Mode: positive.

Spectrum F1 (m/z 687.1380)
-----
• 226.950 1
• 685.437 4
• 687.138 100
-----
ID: Likely inorganic or metal-containing ion. A better scan would help confirm this. (p = 0.78). Retention 702 s.

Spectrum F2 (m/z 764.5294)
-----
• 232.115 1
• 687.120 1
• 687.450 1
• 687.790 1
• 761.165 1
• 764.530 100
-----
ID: Tentative composition C43H75NO8P+. A better scan would help confirm this. Retention 665 s.

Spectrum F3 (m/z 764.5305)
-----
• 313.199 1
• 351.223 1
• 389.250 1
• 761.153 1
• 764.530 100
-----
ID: Tentative composition C43H75NO8P+. A better scan would help confirm this. (p = 0.63). Retention 666 s.

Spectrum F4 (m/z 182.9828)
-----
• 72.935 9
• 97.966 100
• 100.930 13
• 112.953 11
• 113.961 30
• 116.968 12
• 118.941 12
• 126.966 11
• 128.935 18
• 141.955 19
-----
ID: Likely inorganic or metal-containing ion. (p = 0.80). Retention 743 s.

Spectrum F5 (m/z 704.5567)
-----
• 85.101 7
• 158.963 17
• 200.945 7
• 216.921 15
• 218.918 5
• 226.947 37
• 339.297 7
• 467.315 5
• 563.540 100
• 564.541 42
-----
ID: Neutral losses: C2H8NO4P to 563.540. By mass alone: 85.101 C6H13+. Formula: undetermined. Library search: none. Retention 724 s.

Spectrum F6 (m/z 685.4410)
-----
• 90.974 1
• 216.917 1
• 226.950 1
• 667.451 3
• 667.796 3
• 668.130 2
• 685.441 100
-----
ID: Tentative composition C42H63NaO4P+. Another ion of the same compound would help confirm this. Retention 686 s.

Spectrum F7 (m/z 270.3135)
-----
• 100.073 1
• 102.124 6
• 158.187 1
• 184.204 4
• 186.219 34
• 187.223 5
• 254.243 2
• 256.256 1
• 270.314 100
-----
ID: The ion is C18H40N+. A better scan would help confirm this. Retention 730 s.

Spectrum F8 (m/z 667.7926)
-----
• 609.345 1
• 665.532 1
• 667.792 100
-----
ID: Likely inorganic or metal-containing ion. A better scan would help confirm this. (p = 0.54). Retention 679 s.

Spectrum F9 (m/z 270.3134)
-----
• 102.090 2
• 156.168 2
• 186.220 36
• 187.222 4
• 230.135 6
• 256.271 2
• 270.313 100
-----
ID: The ion is C18H40N+. Class: Organonitrogen compounds. A better scan would help confirm this. (p = 0.97). Retention 728 s.
Fragment ions: 186.220 C12H28N+ (C6H12 lost)

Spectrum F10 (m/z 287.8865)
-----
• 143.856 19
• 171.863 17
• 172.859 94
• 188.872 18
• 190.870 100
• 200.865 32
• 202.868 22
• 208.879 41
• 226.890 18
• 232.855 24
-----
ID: Likely inorganic or metal-containing ion. (p = 0.80). Retention 739 s.

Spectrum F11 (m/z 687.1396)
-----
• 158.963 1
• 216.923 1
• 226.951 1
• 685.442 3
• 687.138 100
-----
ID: Likely inorganic or metal-containing ion. A better scan would help confirm this. (p = 0.78). Retention 704 s.

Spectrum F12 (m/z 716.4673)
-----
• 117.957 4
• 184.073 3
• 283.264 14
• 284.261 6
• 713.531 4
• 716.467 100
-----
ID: Tentative formulas, best first: C36H72KNO8P+, score 0.14. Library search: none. Retention 663 s.

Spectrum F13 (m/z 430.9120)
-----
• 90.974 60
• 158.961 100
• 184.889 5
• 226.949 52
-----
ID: Likely inorganic or metal-containing ion. (p = 0.80). Retention 727 s.

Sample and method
Organism or sample type: Homo sapiens
Acquired on: maXis
Study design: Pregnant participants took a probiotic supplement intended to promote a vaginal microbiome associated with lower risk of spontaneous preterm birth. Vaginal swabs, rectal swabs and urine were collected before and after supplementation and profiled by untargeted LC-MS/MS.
Treatment: after probiotic supplement
Method: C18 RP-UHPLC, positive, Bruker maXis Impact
Clinical group: pregnant
Material: vaginal swab
Project: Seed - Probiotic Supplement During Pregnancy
